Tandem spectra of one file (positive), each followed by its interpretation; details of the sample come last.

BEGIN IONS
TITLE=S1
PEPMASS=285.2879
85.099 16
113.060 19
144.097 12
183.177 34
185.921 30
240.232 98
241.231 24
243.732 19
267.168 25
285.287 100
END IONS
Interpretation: Best ion formula, uncertain: C17H37N2O+. A better scan would help confirm this. It comes off at 5.3 min.

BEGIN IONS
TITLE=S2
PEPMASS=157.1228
79.053 8 C6H7+ loss of C3H10O2
81.070 16 C6H9+ loss of C3H8O2
93.067 15
96.088 11
97.066 16 C6H9O+ loss of C3H8O
97.099 30
97.134 8
98.067 8
100.007 9
101.060 8 C5H9O2+ loss of C4H8
111.116 14 C8H15+ loss of CH2O2
112.121 8
115.124 8
121.103 27
139.111 100 C9H15O+ loss of H2O
140.115 14
146.090 9
157.122 41 precursor
END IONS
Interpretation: Ion C9H17O2+, likely [M+H]+ of C9H16O2; structure open. A better scan would help confirm this. (p = 0.78). It comes off at 4.7 min.

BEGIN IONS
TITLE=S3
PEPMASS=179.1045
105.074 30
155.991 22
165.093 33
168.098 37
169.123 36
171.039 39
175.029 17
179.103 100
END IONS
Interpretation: Ion formula C9H16NaO2+; adduct and structure open. Another ion of the same compound would help confirm this. Some main peaks are unassigned, so the spectrum may be mixed. It comes off at 4.7 min.

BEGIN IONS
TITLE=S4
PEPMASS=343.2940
106.036 6
114.068 5
136.917 6
163.101 5
163.172 7
172.134 7 C9H18NO2+
172.944 5
183.172 7
191.011 6
240.232 100 C15H30NO+
240.275 5
241.230 13
241.753 3
242.850 5
305.245 3
341.263 3
343.296 22 precursor
END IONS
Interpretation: Ion formula C19H39N2O3+; adduct and structure open. A better scan would help confirm this. (p = 0.97). It comes off at 5.3 min.

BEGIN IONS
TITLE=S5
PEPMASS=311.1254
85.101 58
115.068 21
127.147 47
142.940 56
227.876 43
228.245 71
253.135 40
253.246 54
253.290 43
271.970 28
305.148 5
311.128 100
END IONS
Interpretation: Fragments with one fitting formula: 127.147 C9H19+, 85.101 C6H13+. Formula: undetermined. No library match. It comes off at 5.6 min.

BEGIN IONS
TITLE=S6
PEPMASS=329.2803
98.069 2
149.060 2
152.971 3
154.873 3
167.168 2
169.164 2
173.112 2
226.217 100 C14H28NO+
226.253 3
227.222 16
227.251 2
228.225 2
329.281 11 precursor
END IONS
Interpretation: Ion formula C18H37N2O3+; adduct and structure open. A better scan would help confirm this. (p = 0.97). It comes off at 4.5 min.
Possible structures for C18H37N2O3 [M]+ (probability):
  carboxymethyl-dimethyl-[3-(undecanoylamino)propyl]azanium, CCCCCCCCCCC(=O)NCCC[N+](C)(C)CC(=O)O 0.30
  something else 0.70

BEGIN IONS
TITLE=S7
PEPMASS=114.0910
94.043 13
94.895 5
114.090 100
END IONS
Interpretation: Ion formula C6H12NO+; adduct and structure open. A better scan would help confirm this. It comes off at 5.1 min.

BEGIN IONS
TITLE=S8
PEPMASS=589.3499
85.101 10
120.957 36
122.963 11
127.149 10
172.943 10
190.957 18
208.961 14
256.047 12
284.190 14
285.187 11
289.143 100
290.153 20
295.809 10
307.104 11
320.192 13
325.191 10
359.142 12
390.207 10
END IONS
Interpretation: Fragments with one fitting formula: 127.149 C9H19+, 85.101 C6H13+. Formula: undetermined. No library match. It comes off at 5.3 min.

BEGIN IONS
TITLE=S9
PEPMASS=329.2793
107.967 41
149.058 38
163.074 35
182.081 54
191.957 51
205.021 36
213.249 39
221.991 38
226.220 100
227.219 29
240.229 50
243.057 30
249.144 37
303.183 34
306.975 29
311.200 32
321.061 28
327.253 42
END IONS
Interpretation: Ion formula C18H37N2O3+; adduct and structure open. A better scan would help confirm this. Some main peaks are unassigned, so the spectrum may be mixed. It comes off at 4.5 min.

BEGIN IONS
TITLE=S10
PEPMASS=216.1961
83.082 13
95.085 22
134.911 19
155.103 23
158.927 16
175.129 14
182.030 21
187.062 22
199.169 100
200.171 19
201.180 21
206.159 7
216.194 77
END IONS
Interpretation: Best ion formula, uncertain: C12H26NO2+. It comes off at 4.7 min.

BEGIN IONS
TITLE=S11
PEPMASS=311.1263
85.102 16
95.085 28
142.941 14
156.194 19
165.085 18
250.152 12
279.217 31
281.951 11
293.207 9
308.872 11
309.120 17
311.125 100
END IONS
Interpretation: Best ion formula, uncertain: C19H19O4+. This spectrum alone may not be enough to confirm it. It comes off at 5.6 min.

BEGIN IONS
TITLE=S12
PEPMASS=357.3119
109.101 9 C8H13+
169.156 15
178.112 9
183.169 8
240.232 8 C15H30NO+
254.050 11
254.092 8
254.171 8
254.211 100 C15H28NO2+
254.249 88 C16H32NO+
255.218 8
255.251 60
255.294 9
271.934 9
330.339 8
330.946 8
331.217 8
355.260 8
END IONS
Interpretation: Best ion formula, uncertain: C20H41N2O3+. A better scan would help confirm this. (p = 0.79). It comes off at 5.0 min.
Possible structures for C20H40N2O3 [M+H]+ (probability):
  carboxymethyl-dimethyl-[3-(tridecanoylamino)propyl]azanium, CCCCCCCCCCCCC(=O)NCCC[N+](C)(C)CC(=O)[O-] 0.36
  something else 0.64

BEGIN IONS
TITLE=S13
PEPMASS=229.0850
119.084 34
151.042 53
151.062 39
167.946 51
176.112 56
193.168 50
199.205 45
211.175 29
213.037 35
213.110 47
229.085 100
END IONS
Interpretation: Best ion formula, uncertain: C14H13O3+. A better scan would help confirm this. Some main peaks are unassigned, so the spectrum may be mixed. It comes off at 4.6 min.

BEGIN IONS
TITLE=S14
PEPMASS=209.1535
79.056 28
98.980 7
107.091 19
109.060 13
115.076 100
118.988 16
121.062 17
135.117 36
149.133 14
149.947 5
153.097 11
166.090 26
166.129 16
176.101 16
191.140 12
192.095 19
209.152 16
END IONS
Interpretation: Best ion formula, uncertain: C13H21O2+. It comes off at 5.4 min.

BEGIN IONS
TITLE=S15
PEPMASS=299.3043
95.088 5
96.854 4
109.101 5 C8H13+
184.180 5
240.195 3
240.233 100 C15H30NO+ loss of C3H9N
240.282 5
240.963 4
241.234 36
243.126 3
243.925 4
257.143 3
257.245 5
275.150 3
275.257 5
282.910 6
283.228 3
299.308 60 precursor
END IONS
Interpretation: Ion C18H39N2O+, likely [M+H]+ of C18H38N2O; structure open. A better scan would help confirm this. (p = 0.75). It comes off at 5.0 min.

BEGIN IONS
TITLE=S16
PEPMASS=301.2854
89.062 5
138.156 3
159.115 4
184.177 5
203.045 6
204.887 4
206.042 4
212.915 4
217.086 5
221.050 4
235.916 5
240.232 100 C15H30NO+ loss of C2H7NO
241.236 9
241.278 4
243.938 4
283.271 5
299.301 4
301.283 73 precursor
END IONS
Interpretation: [M+H]+ of C17H36N2O2; probably lauramidopropyl dimethylamine oxide, CCCCCCCCCCCC(=O)NCCC[N+](C)(C)[O-] or a near isomer. A better scan would help confirm this. (p = 0.71). It comes off at 5.1 min.
Possible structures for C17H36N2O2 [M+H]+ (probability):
  lauramidopropyl dimethylamine oxide, CCCCCCCCCCCC(=O)NCCC[N+](C)(C)[O-] 0.71
  something else 0.29

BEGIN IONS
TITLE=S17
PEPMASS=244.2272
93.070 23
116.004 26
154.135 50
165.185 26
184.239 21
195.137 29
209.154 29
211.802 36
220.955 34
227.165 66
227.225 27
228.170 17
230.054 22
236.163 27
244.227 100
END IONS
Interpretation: Best ion formula, uncertain: C14H30NO2+. A better scan would help confirm this. Some main peaks are unassigned, so the spectrum may be mixed. It comes off at 5.6 min.

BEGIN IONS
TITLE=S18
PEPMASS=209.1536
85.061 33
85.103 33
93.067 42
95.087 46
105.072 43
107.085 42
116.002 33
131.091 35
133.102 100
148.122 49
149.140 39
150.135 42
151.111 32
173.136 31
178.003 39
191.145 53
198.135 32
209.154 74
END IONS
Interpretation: Ion C13H21O2+, likely [M+H]+ of C13H20O2; structure open. Some main peaks are unassigned, so the spectrum may be mixed. It comes off at 5.1 min.

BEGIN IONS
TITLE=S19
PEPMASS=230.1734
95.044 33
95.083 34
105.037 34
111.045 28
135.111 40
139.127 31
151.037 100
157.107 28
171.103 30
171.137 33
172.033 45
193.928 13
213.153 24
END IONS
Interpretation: Best ion formula, uncertain: C12H24NO3+. A better scan would help confirm this. Some main peaks are unassigned, so the spectrum may be mixed. It comes off at 5.3 min.

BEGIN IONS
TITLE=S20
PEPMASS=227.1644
81.070 17 C6H9+
91.052 23
93.067 18
94.078 14
97.066 24
105.067 16
109.062 13
135.118 49 C10H15+ loss of C3H8O3
148.115 14
149.133 35 C11H17+ loss of C2H6O3
151.110 21 C10H15O+ loss of C3H8O2
153.128 81 C10H17O+ loss of C3H6O2
177.126 25 C12H17O+ loss of CH6O2
195.138 21 C12H19O2+ loss of CH4O
209.153 100 C13H21O2+ loss of H2O
209.204 15
213.159 16
227.162 32 precursor
END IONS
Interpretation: Tentatively Methyl dihydrojasmonate, CCCCCC1C(=O)CCC1CC(=O)OC or a related isomer (C13H22O3, [M+H]+). (p = 0.62). It comes off at 5.4 min.

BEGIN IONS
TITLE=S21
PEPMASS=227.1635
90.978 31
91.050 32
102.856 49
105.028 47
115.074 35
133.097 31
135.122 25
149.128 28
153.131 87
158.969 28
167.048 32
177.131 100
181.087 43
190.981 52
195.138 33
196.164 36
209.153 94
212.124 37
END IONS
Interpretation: Ion C13H23O3+, likely [M+H]+ of C13H22O3; structure open. Some main peaks are unassigned, so the spectrum may be mixed. It comes off at 5.6 min.

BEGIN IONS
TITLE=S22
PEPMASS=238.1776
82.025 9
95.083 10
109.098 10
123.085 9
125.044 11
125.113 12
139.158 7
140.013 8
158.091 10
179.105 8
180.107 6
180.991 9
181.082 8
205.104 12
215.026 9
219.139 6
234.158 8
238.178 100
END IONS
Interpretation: Best ion formula, uncertain: C12H25NNaO2+. Another ion of the same compound would help confirm this. It comes off at 4.7 min.

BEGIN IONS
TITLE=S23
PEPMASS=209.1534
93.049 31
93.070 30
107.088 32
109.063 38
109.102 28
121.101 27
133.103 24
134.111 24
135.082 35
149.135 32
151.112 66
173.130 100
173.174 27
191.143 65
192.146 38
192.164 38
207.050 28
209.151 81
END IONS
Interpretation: Losses from the precursor: H2O to 191.143. Fragments with one fitting formula: 121.101 C9H13+, 109.102 C8H13+, 93.070 C7H9+. Formula: undetermined. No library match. It comes off at 5.1 min.

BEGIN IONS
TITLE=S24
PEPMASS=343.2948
105.033 10 C7H5O+
150.930 4
160.907 4
160.948 10
164.075 6
172.140 7
178.884 9
239.890 6
240.232 100 C15H30NO+
241.237 44
242.236 7
298.204 5
307.138 5
314.850 4
323.117 6
337.108 8
341.136 6
343.295 34 precursor
END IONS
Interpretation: Best ion formula, uncertain: C19H39N2O3+. (p = 0.67). It comes off at 5.4 min.

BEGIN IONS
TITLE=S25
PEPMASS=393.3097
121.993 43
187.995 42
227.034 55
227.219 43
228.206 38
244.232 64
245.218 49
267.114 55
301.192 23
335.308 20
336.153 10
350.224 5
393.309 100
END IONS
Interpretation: Best ion formula, uncertain: C21H42N2NaO3+. Another ion of the same compound would help confirm this. Some main peaks are unassigned, so the spectrum may be mixed. It comes off at 5.5 min.

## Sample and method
Species named by the depositors: Homo sapiens
Acquired on: maXis
Material: personal beauty product
Method: UPLC-Q-TOF maXis positive mode
Data set: Personal Beauty products used during T0 and T7-T9
